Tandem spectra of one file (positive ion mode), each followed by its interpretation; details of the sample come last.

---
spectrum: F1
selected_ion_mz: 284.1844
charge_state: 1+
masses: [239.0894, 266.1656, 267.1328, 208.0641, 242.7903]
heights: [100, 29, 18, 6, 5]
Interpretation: Ion formula probably C15H26NO4+. Some main peaks are unassigned, so the spectrum may be mixed. Retention time: 328 s.

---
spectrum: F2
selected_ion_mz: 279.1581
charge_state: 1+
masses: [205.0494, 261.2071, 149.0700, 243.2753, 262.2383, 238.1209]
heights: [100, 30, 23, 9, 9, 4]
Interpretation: The ion is C16H23O4+. A better scan would help confirm this. Some main peaks are unassigned, so the spectrum may be mixed. Retention time: 263 s.

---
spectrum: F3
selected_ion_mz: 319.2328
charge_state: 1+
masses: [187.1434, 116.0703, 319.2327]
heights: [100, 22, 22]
label: ["C9H19N2O2+", "C5H10NO2+", "C14H31N4O4+ (precursor)"]
Interpretation: C14H31N4O4+; most likely C14H30N4O4 as [M+H]+. No structure assigned. (p = 0.86). Retention time: 249 s.
Ranked candidates for C14H30N4O4 [M+H]+: COC(=O)NCCCNCCCCNCCCNC(=O)OC (in silico): 0.20 | not listed: 0.80

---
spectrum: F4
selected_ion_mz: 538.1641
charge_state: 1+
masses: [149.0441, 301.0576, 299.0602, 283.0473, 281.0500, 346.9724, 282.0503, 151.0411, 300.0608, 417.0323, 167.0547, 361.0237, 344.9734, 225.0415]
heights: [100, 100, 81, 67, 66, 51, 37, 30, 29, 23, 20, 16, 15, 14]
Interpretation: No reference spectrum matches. No formula scored well. Retention time: 321 s.

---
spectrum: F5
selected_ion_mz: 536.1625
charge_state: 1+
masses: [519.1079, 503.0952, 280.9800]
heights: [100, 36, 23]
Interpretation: Reads as siloxane background ion. A better scan would help confirm this. (p = 0.93). Retention time: 344 s.

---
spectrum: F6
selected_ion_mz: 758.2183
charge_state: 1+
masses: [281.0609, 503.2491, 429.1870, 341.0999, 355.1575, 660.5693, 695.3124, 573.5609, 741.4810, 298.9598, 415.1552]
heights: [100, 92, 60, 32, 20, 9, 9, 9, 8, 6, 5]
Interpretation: Reads as siloxane background ion. A better scan would help confirm this. (p = 0.93). Retention time: 277 s.

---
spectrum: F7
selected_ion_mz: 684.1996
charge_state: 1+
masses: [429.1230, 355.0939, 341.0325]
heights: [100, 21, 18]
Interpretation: Reads as siloxane background ion. A better scan would help confirm this. (p = 0.93). Retention time: 314 s.

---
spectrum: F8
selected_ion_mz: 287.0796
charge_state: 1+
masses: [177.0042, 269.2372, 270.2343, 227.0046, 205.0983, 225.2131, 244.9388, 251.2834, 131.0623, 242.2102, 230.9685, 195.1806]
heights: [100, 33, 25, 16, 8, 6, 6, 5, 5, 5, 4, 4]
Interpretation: The ion is C9H21O6P2+. A better scan would help confirm this. Some main peaks are unassigned, so the spectrum may be mixed. Retention time: 290 s.

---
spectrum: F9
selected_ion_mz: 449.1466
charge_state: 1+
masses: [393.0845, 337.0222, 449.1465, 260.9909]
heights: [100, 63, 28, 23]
label: ["C15H23O8P2+", "C11H15O8P2+", "C19H31O8P2+ (precursor)", "C5H11O8P2+"]
Interpretation: Ion formula probably C19H31O8P2+. A better scan would help confirm this. (p = 0.71). Retention time: 297 s.
Ranked candidates for C19H30O8P2 [M+H]+: CC(C)(C)c1ccc(OP2(=O)OCC3(COP(=O)(O)OC3)CO2)c(C(C)(C)C)c1: 0.32 | not listed: 0.68

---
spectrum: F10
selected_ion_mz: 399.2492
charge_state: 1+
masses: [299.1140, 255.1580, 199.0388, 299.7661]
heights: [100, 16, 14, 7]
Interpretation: The ion is C18H40O7P+. A better scan would help confirm this. Some main peaks are unassigned, so the spectrum may be mixed. Retention time: 309 s.

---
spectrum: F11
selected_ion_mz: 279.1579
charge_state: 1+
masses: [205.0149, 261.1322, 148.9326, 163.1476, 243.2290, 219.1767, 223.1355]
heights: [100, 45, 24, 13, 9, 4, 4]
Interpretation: The ion is C16H23O4+. A better scan would help confirm this. Some main peaks are unassigned, so the spectrum may be mixed. Retention time: 330 s.

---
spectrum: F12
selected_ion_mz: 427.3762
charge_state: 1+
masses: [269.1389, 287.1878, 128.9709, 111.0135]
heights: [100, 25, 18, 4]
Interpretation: The ion is C26H51O4+. A better scan would help confirm this. Some main peaks are unassigned, so the spectrum may be mixed. Retention time: 254 s.

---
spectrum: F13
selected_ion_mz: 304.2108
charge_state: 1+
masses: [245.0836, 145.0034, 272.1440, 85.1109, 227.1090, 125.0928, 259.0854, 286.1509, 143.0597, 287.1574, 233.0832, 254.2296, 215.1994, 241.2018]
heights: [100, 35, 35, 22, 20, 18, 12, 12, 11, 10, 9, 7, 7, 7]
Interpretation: The ion is C15H30NO5+. A better scan would help confirm this. Some main peaks are unassigned, so the spectrum may be mixed. Retention time: 230 s.

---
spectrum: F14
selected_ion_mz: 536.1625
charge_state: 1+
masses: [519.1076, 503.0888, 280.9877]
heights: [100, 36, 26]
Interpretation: Reads as siloxane background ion. A better scan would help confirm this. (p = 0.93). Retention time: 280 s.

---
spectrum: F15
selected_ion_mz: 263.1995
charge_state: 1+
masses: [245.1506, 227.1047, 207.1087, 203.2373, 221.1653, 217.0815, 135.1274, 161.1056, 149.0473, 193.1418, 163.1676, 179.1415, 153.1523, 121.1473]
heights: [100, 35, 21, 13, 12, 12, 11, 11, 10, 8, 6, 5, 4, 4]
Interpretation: The ion is C17H27O2+. A better scan would help confirm this. Some main peaks are unassigned, so the spectrum may be mixed. Retention time: 310 s.

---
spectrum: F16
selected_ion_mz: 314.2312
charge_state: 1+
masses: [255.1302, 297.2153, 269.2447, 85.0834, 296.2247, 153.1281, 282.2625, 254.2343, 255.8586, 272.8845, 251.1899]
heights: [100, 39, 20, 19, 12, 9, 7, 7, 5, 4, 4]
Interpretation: The ion is C17H32NO4+. A better scan would help confirm this. Some main peaks are unassigned, so the spectrum may be mixed. Retention time: 283 s.

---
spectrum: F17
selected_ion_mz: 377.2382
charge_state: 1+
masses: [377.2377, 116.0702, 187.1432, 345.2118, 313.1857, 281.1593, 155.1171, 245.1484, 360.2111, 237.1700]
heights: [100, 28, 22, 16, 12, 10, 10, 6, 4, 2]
label: ["C16H33N4O6+ (precursor)", "C5H10NO2+", "C9H19N2O2+", "C15H29N4O5+", "C14H25N4O4+", "C13H21N4O3+", "C8H15N2O+", "C11H21N2O4+", "C16H30N3O6+", null]
Interpretation: Tentatively COC(=O)NCCCNCCCCN(CCCNC(=O)OC)C(=O)OC (C16H32N4O6, [M+H]+). (p = 0.70). Retention time: 226 s.
Ranked candidates for C16H32N4O6 [M+H]+: COC(=O)NCCCNCCCCN(CCCNC(=O)OC)C(=O)OC: 0.70 | not listed: 0.30

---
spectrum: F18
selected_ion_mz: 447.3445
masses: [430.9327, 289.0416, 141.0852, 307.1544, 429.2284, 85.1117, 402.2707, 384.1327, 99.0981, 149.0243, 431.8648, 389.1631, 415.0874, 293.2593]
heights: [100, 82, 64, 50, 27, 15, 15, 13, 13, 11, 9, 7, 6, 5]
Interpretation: Ion formula probably C28H47O4+. Some main peaks are unassigned, so the spectrum may be mixed. Retention time: 301 s.

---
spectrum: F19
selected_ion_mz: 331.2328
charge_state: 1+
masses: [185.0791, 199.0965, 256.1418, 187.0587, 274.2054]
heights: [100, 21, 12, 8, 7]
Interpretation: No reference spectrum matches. Tentative formulas, best first: C15H31N4O4+ (74% of fragment height). Retention time: 225 s.

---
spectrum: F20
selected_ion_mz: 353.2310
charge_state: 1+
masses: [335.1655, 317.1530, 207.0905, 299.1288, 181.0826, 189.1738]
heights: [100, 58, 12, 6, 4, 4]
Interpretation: The ion is C20H33O5+. A better scan would help confirm this. Some main peaks are unassigned, so the spectrum may be mixed. Retention time: 234 s.

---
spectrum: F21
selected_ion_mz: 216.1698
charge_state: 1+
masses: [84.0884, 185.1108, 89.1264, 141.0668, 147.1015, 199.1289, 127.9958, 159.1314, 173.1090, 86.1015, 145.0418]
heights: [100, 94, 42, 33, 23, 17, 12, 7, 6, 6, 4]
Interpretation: The ion is C10H22N3O2+. A better scan would help confirm this. Some main peaks are unassigned, so the spectrum may be mixed. Retention time: 226 s.

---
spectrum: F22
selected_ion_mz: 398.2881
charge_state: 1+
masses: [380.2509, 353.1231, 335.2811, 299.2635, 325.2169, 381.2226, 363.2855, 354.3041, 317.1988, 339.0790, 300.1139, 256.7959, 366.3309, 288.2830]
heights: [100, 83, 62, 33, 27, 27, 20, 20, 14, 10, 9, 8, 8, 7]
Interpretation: Ion formula probably C22H40NO5+. A better scan would help confirm this. Some main peaks are unassigned, so the spectrum may be mixed. Retention time: 246 s.

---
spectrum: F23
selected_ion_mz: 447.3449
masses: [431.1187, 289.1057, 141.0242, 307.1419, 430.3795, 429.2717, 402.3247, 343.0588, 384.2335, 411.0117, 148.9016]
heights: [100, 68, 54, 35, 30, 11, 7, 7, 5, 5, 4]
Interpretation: Ion formula probably C28H47O4+. A better scan would help confirm this. Some main peaks are unassigned, so the spectrum may be mixed. Retention time: 237 s.

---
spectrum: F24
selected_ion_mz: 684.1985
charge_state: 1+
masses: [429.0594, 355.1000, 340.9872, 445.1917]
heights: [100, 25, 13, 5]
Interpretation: Reads as siloxane background ion. A better scan would help confirm this. (p = 0.93). Retention time: 247 s.

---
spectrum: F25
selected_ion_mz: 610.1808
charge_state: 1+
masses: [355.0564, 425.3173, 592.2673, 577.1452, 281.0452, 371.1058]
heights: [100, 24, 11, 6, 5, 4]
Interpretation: Reads as siloxane background ion. A better scan would help confirm this. (p = 0.93). Retention time: 345 s.

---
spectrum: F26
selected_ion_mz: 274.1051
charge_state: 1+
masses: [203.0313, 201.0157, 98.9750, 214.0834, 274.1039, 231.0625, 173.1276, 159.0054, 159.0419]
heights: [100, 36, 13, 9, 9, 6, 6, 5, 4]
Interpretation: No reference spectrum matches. No formula scored well. Retention time: 220 s.

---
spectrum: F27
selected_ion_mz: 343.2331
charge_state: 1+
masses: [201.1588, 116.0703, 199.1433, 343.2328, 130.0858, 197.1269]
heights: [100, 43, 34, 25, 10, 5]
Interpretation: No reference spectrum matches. Tentative formulas, best first: C16H31N4O4+ (100% of fragment height). By mass alone: 130.0858 C6H12NO2+, 116.0703 C5H10NO2+. Retention time: 263 s.

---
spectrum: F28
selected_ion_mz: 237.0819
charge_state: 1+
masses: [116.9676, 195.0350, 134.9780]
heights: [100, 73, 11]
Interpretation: Probably not a sample metabolite as such: calcium adduct ion, CaC8H21O3S+. (p = 0.93). Retention time: 301 s.

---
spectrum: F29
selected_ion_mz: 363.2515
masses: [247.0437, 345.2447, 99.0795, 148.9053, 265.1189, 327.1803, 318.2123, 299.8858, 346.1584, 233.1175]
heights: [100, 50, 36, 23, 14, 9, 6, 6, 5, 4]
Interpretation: Ion formula probably C22H35O4+. Some main peaks are unassigned, so the spectrum may be mixed. Retention time: 259 s.

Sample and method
Sample origin: Mus musculus
Instrument: LTQ Orbitrap Velos Pro
Treatment: mock inoculation (PBS)
Method: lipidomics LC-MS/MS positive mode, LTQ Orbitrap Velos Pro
Time: 7 days
Material: lung
Title: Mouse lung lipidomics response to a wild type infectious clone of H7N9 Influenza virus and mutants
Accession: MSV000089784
